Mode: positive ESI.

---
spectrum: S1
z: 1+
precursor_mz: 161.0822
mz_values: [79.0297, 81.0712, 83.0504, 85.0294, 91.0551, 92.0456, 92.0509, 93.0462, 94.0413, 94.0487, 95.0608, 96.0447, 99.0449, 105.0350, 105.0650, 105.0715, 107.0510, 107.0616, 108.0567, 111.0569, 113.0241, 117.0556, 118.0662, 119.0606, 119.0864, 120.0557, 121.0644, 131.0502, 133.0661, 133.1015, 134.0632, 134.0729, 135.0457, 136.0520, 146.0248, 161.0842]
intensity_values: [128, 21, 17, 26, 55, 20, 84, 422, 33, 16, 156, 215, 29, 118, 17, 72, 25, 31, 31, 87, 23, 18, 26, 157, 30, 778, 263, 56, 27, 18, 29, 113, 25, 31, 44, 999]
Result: Small ions: 119.0606 C7H7N2+, 96.0447 C5H6NO+, 95.0608 C5H7N2+. Formula: undetermined. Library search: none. Observed at 0.2 min.

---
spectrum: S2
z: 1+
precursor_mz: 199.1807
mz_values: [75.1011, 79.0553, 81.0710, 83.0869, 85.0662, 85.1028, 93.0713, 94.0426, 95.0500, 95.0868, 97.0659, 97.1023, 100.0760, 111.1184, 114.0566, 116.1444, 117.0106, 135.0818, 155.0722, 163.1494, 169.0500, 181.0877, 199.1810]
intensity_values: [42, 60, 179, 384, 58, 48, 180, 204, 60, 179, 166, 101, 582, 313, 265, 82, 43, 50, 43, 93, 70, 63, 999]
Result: Tentative composition C11H23N2O+. This spectrum alone may not be enough to confirm it. Observed at 0.3 min.

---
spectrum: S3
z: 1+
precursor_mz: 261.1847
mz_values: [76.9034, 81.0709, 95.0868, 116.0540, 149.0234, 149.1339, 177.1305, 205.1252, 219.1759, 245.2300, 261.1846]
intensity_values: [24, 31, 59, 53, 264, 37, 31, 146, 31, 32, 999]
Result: Tentative composition C17H25O2+. This spectrum alone may not be enough to confirm it. Observed at 0.4 min.

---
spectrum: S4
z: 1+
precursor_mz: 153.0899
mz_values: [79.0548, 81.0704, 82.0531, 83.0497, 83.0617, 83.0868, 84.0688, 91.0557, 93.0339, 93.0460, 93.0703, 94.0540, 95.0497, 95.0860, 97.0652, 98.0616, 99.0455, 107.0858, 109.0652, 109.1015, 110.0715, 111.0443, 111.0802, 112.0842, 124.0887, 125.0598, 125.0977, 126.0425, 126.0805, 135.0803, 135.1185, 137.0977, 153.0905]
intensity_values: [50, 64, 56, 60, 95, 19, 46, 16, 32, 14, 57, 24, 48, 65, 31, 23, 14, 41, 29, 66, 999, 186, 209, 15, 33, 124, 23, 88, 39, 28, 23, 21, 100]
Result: C9H13O2+; most likely C9H12O2 as [M+H]+. No structure assigned. Observed at 0.2 min.

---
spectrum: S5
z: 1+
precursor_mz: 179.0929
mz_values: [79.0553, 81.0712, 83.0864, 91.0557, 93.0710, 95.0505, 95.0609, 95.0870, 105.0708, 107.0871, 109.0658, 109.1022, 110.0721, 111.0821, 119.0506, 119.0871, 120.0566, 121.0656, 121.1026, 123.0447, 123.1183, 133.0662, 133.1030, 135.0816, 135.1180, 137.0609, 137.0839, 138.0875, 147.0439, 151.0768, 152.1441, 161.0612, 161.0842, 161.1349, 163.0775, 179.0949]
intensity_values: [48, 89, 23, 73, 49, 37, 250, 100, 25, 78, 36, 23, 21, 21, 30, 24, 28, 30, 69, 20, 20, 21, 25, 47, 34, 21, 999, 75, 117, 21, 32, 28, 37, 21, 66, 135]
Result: Tentative composition C8H11N4O+. This scan alone may not settle the call. Observed at 0.2 min.

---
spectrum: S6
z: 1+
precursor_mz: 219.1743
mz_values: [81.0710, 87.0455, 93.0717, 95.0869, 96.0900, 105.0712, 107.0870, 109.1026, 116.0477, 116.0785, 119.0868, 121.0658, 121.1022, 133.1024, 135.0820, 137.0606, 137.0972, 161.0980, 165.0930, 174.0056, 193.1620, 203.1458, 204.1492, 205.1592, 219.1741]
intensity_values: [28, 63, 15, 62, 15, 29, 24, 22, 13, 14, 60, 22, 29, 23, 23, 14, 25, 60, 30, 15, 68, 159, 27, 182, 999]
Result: Tentative composition C15H23O+. Observed at 0.4 min.

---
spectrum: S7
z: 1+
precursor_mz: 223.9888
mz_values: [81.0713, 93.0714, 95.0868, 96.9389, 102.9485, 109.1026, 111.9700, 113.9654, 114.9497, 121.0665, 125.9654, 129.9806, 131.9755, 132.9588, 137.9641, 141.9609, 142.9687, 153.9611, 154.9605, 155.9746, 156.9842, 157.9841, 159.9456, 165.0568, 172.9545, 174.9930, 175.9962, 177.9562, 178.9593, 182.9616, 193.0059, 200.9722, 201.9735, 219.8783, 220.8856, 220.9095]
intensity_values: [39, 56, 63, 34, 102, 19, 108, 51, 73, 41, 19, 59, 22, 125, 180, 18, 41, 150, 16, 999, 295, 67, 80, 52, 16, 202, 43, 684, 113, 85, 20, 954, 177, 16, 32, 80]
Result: Reads as inorganic or metal-containing ion. Estimated probability 0.80. Observed at 0.1 min.

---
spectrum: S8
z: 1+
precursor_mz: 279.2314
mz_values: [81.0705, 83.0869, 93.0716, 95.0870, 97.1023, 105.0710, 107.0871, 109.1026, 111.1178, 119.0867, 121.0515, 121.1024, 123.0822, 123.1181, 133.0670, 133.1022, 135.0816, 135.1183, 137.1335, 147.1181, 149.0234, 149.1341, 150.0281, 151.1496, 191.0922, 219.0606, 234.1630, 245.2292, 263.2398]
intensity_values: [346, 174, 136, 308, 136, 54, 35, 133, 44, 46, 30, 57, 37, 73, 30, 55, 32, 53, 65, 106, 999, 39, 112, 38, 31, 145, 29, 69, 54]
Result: Composition C18H31O2+; not identified further. This scan alone may not settle the call. Observed at 0.3 min.

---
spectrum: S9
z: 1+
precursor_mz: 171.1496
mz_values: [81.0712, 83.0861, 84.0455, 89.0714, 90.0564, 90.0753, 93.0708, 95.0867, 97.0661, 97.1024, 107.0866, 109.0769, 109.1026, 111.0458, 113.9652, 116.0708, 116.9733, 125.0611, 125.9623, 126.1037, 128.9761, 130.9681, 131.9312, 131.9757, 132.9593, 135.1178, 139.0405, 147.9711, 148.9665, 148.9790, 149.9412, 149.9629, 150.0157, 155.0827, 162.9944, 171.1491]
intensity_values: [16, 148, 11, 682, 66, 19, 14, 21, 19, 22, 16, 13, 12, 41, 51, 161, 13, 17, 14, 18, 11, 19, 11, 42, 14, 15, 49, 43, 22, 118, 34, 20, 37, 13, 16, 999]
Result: C9H19N2O+; most likely C9H18N2O as [M+H]+. No structure assigned. Estimated probability 0.83. Observed at 0.1 min.
Peak assignments: m/z 83.0861 C6H11+ loss of C3H8N2O; m/z 89.0714 C3H9N2O+ loss of C6H10; m/z 171.1491 precursor

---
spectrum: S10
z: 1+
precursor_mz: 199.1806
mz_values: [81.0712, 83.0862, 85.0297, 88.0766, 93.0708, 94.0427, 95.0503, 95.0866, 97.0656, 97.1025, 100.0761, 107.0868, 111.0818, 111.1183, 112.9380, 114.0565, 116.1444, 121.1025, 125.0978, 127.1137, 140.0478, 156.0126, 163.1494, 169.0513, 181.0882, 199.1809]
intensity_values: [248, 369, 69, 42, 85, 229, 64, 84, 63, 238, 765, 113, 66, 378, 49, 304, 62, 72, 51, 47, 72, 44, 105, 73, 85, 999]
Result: Tentative composition C11H23N2O+. This spectrum alone may not be enough to confirm it. Observed at 0.4 min.

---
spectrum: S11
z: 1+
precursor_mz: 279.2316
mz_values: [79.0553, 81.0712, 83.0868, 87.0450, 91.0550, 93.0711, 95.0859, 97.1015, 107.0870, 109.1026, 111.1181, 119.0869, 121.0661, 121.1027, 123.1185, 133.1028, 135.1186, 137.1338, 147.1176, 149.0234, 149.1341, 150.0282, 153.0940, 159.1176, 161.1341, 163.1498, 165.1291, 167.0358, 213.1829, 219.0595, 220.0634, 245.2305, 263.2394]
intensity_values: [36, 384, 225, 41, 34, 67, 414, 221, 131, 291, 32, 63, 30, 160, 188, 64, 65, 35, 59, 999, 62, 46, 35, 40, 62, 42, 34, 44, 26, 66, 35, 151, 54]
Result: Composition C18H31O2+; not identified further. This scan alone may not settle the call. Observed at 0.2 min.

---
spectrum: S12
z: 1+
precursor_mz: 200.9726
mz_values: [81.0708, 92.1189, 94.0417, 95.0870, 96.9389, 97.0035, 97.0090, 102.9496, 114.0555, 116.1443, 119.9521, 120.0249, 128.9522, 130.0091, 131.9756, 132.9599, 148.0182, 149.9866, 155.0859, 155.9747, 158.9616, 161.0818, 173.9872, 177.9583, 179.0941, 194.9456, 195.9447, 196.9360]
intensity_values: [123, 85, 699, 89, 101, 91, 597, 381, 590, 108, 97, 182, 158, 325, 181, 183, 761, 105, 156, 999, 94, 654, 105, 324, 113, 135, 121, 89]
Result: Reads as inorganic or metal-containing ion. Estimated probability 0.80. Observed at 0.1 min.

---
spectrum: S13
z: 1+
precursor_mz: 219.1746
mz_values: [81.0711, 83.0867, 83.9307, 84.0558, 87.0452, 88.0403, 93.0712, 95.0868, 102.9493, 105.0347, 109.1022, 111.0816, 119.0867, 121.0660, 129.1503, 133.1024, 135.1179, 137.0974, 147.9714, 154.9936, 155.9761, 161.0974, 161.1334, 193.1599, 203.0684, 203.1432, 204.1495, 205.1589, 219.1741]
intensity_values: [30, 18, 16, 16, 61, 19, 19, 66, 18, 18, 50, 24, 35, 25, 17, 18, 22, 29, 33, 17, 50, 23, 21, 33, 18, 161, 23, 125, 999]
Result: Composition C15H23O+; not identified further. Observed at 0.1 min.

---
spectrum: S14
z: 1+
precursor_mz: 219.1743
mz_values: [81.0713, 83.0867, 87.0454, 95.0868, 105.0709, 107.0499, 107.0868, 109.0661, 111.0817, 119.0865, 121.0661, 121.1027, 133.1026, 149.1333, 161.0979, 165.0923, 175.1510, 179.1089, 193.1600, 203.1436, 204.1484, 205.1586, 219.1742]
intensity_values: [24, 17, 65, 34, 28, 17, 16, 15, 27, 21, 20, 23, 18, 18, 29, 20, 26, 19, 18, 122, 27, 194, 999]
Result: Tentative composition C15H23O+. Estimated probability 0.88. Observed at 0.3 min.
Candidates for C15H24O2 [M+H-H2O]+, with the chance of each: 3,5-Di-tert-butyl-4-hydroxybenzyl alcohol, CC(C)(C)c1cc(CO)cc(C(C)(C)C)c1O, p=0.49; 2,6-di-tert-butyl-4-methoxyphenol, COc1cc(C(C)(C)C)c(O)c(C(C)(C)C)c1, p=0.07; 2,5-Di-tert-butyl-4-methoxyphenol, COc1cc(C(C)(C)C)c(O)cc1C(C)(C)C, p=0.03; not listed, p=0.41
Peak assignments: m/z 105.0709 C8H9+; m/z 107.0499 C7H7O+; m/z 119.0865 C9H11+; m/z 149.1333 C11H17+ loss of C4H6O; m/z 193.1600 C13H21O+ loss of C2H2; m/z 203.1436 C14H19O+ loss of CH4; m/z 205.1586 C14H21O+ loss of CH2; m/z 219.1742 precursor

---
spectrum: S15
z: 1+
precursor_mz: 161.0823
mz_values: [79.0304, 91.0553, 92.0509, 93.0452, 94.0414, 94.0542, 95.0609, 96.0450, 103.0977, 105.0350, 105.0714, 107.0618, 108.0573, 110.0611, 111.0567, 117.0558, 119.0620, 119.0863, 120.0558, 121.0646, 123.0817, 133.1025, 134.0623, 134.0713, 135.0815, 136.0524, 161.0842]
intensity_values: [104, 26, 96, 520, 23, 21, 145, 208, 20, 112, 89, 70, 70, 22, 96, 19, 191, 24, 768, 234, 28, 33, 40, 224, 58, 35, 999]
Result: Neutral losses: HCN to 134.0713. Small ions: 134.0713 C7H8N3+, 96.0450 C5H6NO+, 93.0452 C5H5N2+. Formula: undetermined. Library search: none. Observed at 0.3 min.

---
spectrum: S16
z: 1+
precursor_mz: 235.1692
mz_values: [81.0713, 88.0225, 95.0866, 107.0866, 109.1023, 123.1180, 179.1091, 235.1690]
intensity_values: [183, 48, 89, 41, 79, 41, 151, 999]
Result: Composition C15H23O2+; not identified further. This scan alone may not settle the call. Observed at 0.3 min.

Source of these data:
Sample origin: Homo sapiens
Acquired on: Q Exactive
Preparation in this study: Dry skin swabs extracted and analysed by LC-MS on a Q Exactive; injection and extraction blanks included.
Material: skin swab, left hip (dry swab)
Clinical group: post rupture
Time: 14 days since placement
Study: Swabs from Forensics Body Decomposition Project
